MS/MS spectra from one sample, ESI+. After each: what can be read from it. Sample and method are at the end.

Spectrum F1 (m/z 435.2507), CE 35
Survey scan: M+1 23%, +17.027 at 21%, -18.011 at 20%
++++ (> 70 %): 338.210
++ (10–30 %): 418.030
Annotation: Best ion formula, uncertain: C21H40O7P+. A better scan would help confirm this. Eluted at 2020 s.

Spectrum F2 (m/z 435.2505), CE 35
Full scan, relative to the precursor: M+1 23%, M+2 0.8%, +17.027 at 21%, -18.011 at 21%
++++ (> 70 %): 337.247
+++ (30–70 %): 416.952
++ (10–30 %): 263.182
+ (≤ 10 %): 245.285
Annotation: Probably LPA 18:2, C21H39O7P, as [M+H]+. A better scan would help confirm this. Eluted at 2021 s.
Peak assignments: m/z 337.247 C17H38O4P+ (C4H2O3 lost)

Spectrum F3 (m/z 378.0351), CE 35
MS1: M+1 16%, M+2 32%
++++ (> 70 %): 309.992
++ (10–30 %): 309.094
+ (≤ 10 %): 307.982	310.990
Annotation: Likely inorganic or metal-containing ion. A better scan would help confirm this. Eluted at 2022 s.

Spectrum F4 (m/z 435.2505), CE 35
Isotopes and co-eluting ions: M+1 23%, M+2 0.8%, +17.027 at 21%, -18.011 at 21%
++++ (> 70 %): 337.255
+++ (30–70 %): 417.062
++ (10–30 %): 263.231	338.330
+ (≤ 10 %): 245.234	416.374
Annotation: Best ion formula, uncertain: C21H40O7P+. A better scan would help confirm this. Much of the strong signal is not assigned to this ion. Eluted at 2022 s.

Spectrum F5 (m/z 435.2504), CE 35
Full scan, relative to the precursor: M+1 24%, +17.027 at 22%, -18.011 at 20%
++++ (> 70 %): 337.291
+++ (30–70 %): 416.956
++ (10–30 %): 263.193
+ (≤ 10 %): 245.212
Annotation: Best ion formula, uncertain: C21H40O7P+. A better scan would help confirm this. Much of the strong signal is not assigned to this ion. Eluted at 2023 s.

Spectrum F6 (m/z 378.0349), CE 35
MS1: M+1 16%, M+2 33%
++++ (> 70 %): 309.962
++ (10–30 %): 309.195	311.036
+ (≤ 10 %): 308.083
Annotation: Likely inorganic or metal-containing ion. A better scan would help confirm this. Eluted at 2023 s.

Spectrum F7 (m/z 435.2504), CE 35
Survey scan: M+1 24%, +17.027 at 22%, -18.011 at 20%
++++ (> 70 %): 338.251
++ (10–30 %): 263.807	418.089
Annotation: Best ion formula, uncertain: C21H40O7P+. A better scan would help confirm this. Much of the strong signal is not assigned to this ion. Eluted at 2024 s.

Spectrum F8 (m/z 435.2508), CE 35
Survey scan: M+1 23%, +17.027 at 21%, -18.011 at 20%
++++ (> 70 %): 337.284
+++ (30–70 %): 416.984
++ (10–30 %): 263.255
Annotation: Best ion formula, uncertain: C21H40O7P+. A better scan would help confirm this. Much of the strong signal is not assigned to this ion. Eluted at 2025 s.

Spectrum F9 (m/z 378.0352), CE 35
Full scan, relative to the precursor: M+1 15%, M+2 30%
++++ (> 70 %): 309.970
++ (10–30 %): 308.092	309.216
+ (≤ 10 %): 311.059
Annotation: Likely inorganic or metal-containing ion. A better scan would help confirm this. Eluted at 2025 s.

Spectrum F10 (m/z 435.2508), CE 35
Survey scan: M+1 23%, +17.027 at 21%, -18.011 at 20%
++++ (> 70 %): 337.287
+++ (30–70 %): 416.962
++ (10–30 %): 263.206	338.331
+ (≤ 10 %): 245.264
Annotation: Best ion formula, uncertain: C21H40O7P+. A better scan would help confirm this. Much of the strong signal is not assigned to this ion. Eluted at 2026 s.

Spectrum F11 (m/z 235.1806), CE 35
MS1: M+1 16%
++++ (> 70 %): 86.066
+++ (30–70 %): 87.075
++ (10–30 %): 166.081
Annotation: Best ion formula, uncertain: C14H23N2O+. Much of the strong signal is not assigned to this ion. Eluted at 2026 s.

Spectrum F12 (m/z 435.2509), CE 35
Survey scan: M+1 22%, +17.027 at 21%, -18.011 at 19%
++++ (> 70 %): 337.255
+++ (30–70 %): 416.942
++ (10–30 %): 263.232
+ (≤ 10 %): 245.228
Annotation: Best ion formula, uncertain: C21H40O7P+. A better scan would help confirm this. Eluted at 2027 s.

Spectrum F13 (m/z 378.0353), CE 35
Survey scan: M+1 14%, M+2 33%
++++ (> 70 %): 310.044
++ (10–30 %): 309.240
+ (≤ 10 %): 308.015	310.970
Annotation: Likely inorganic or metal-containing ion. A better scan would help confirm this. Eluted at 2027 s.

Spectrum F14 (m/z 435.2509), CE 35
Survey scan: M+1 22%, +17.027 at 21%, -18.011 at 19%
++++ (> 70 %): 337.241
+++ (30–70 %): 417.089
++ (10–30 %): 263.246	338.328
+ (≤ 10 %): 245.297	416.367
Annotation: Best ion formula, uncertain: C21H40O7P+. A better scan would help confirm this. Much of the strong signal is not assigned to this ion. Eluted at 2027 s.

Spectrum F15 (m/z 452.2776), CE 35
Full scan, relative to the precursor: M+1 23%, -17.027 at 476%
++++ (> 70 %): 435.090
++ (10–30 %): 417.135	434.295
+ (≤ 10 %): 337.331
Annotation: Best ion formula, uncertain: C21H43NO7P+. Another ion of the same compound would help confirm this. Much of the strong signal is not assigned to this ion. Eluted at 2028 s.

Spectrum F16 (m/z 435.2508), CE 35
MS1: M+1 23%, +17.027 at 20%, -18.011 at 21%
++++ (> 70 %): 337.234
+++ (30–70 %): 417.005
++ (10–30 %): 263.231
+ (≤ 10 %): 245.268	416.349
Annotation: Tentatively the lipid LPA 18:2 (C21H39O7P, [M+H]+). A better scan would help confirm this. Eluted at 2029 s.
Peak assignments: m/z 337.234 C20H33O4+ (CH7O3P lost)

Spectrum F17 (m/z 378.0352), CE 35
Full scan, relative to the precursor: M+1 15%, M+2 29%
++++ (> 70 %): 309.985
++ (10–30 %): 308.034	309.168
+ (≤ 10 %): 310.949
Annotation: Likely inorganic or metal-containing ion. A better scan would help confirm this. Eluted at 2029 s.

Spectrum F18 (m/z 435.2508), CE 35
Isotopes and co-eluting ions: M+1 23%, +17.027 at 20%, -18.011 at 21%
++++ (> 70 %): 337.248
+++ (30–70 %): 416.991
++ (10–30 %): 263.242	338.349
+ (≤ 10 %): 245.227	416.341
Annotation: Tentatively the lipid LPA 18:2 (C21H39O7P, [M+H]+). A better scan would help confirm this. Eluted at 2029 s.
Peak assignments: m/z 337.248 C17H38O4P+ (C4H2O3 lost); m/z 245.227 C18H29+

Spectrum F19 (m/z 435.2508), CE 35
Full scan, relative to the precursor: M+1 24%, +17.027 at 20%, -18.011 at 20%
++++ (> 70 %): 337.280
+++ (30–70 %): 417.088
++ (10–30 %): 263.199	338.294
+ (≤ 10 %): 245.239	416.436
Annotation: Best ion formula, uncertain: C21H40O7P+. Much of the strong signal is not assigned to this ion. Eluted at 2031 s.

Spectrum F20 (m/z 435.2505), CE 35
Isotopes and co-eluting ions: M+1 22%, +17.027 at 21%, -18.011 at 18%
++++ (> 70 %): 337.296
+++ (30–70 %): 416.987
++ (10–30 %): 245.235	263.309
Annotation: Best ion formula, uncertain: C21H40O7P+. A better scan would help confirm this. Much of the strong signal is not assigned to this ion. Eluted at 2032 s.

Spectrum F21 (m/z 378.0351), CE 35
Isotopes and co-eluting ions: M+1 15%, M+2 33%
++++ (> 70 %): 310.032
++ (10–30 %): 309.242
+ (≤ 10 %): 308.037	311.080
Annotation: Likely inorganic or metal-containing ion. A better scan would help confirm this. Eluted at 2032 s.

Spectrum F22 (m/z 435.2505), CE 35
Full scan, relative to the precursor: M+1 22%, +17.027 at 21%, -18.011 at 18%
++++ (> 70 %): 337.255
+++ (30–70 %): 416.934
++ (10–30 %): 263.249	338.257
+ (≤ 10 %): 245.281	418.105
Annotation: Best ion formula, uncertain: C21H40O7P+. A better scan would help confirm this. Much of the strong signal is not assigned to this ion. Eluted at 2033 s.

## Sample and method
Listed for the study as a whole: Jatropha curcas, blank sample
Mass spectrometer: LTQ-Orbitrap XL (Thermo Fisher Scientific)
Sample: tissue: fruit; organism: Jatropha curcas; dev stage: stage 2
Study: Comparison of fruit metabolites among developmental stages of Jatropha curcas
